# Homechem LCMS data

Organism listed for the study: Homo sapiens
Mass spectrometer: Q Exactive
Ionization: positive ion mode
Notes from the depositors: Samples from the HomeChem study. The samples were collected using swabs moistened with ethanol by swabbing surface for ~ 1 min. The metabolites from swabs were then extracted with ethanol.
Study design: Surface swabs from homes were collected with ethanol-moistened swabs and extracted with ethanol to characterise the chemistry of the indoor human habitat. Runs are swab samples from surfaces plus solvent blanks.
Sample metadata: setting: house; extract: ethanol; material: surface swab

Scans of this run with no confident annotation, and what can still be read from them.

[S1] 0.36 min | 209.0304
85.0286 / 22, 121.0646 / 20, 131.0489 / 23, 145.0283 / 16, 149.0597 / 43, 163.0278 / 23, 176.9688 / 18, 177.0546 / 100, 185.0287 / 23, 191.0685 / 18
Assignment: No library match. Formula: undetermined. By mass alone: 85.0286 C4H5O2+.

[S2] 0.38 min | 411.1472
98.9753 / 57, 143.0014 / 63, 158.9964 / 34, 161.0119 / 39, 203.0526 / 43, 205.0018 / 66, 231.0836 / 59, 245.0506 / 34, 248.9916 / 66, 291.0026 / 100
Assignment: Best ion formula, uncertain: C15H24N4NaO8+. Another ion of the same compound would help confirm this. Much of the strong signal is not assigned to this ion.

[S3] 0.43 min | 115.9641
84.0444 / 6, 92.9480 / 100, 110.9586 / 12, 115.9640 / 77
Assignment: Reads as inorganic or metal-containing ion. Estimated probability 0.80.
